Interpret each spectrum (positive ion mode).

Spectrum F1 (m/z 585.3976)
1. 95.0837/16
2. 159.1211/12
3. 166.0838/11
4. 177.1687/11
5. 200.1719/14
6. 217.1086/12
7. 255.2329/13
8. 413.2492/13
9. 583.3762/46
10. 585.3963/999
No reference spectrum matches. No confident formula. Elutes at 6.0 min.

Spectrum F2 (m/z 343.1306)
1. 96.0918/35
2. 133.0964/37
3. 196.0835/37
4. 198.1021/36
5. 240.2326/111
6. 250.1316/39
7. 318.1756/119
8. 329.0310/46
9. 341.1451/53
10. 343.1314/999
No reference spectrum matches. No confident formula. Small ions: 133.0964 C5H13N2O2+. Elutes at 3.3 min.

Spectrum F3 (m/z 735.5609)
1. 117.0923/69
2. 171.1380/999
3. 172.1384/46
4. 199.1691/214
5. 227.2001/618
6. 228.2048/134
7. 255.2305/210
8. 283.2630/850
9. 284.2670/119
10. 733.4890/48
[M+H]+ of C40H78O11; a weak lead is CCCCCCCCCCCCCCCC(=O)OCCOCCOCCOCCOCCOCCOCCOCCOC(=O)CCCCCCC or something close to it. Elutes at 7.4 min.
Peaks:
- 283.2630 C18H35O2+
- 255.2305 C16H31O2+
- 227.2001 C14H27O2+
- 199.1691 C12H23O2+
- 171.1380 C10H19O2+
Structure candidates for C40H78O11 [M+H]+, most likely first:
- CCCCCCCCCCCCCCCC(=O)OCCOCCOCCOCCOCCOCCOCCOCCOC(=O)CCCCCCC: 60%
- CCCCCCCCCCCCCCCC(=O)OCCOCCOCCOCCOCCOCCOCCOCCOC(=O)C(CC)CCCC: 10%
- something else: 30%

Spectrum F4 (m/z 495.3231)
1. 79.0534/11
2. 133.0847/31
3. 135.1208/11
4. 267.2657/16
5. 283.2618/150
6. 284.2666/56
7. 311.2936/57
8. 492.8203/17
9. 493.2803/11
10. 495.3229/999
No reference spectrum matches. No confident formula. Small ions: 79.0534 C6H7+. Elutes at 5.9 min.

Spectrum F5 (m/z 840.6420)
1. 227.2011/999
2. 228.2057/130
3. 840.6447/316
Likely CCCCCCCCCCCC(=O)OCCOCCOCCOCCOCCOCCOCCOCCOCCOCCOC(=O)CCCCCCCCCCC or a close isomer (C44H86O13, [M+NH4]+). Elutes at 7.1 min.
Peaks:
- 840.6447 precursor
- 227.2011 C14H27O2+
Structure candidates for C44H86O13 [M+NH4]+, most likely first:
- CCCCCCCCCCCC(=O)OCCOCCOCCOCCOCCOCCOCCOCCOCCOCCOC(=O)CCCCCCCCCCC: 79%
- something else: 21%

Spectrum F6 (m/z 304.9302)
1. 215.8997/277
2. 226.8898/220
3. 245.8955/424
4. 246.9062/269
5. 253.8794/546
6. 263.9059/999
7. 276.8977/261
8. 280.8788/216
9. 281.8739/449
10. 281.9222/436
Likely inorganic or metal-containing ion. Elutes at 11.2 min.

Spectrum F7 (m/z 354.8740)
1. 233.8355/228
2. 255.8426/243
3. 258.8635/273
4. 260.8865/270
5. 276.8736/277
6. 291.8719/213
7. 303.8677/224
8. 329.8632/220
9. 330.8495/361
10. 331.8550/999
Likely inorganic or metal-containing ion. Elutes at 10.7 min.

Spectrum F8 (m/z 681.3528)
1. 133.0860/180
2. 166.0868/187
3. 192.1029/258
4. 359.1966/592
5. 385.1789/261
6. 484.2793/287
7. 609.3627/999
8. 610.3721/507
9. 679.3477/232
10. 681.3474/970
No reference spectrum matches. No confident formula. Small ions: 133.0860 C6H13O3+. Possible markers: 133.0860 (polyethylene glycol unit). Elutes at 2.7 min.

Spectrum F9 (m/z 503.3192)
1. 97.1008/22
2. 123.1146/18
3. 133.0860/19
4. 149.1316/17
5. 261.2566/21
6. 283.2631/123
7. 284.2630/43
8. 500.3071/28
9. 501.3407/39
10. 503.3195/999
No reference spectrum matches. No confident formula. Small ions: 149.1316 C11H17+, 133.0860 C6H13O3+, 97.1008 C7H13+. Possible markers: 133.0860 (polyethylene glycol unit). Elutes at 5.3 min.

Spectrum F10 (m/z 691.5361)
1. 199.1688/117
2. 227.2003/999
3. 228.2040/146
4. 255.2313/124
Tentative composition C38H75O10+. Another ion of the same compound would help confirm this. Elutes at 7.5 min.
Peaks:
- 255.2313 C16H31O2+
- 227.2003 C14H27O2+
- 199.1688 C12H23O2+

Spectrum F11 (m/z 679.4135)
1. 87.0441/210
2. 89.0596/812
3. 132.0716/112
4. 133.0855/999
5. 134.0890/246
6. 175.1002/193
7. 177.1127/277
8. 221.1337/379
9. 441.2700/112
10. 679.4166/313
Likely HO-PEG15-OH, OCCOCCOCCOCCOCCOCCOCCOCCOCCOCCOCCOCCOCCOCCOCCO (C30H62O16, [M+H]+). A better scan would help confirm this. Elutes at 2.2 min.
Peaks:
- 679.4166 precursor
- 441.2700 C20H41O10+
- 177.1127 C8H17O4+
- 133.0855 C6H13O3+
- 89.0596 C4H9O2+
- 87.0441 C4H7O2+
Structure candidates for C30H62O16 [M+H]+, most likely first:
- HO-PEG15-OH, OCCOCCOCCOCCOCCOCCOCCOCCOCCOCCOCCOCCOCCOCCOCCO: 77%
- something else: 23%

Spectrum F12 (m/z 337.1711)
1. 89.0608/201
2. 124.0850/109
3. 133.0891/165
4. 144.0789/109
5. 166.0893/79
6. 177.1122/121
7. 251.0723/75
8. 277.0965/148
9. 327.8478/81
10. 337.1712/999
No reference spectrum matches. No confident formula. Elutes at 2.0 min.

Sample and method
Sample origin: Homo sapiens
Mass spectrometer: maXis
Run details: material: feces (swab extract); extract: 90% ethanol
Data set: AMG 500 09202016
Repository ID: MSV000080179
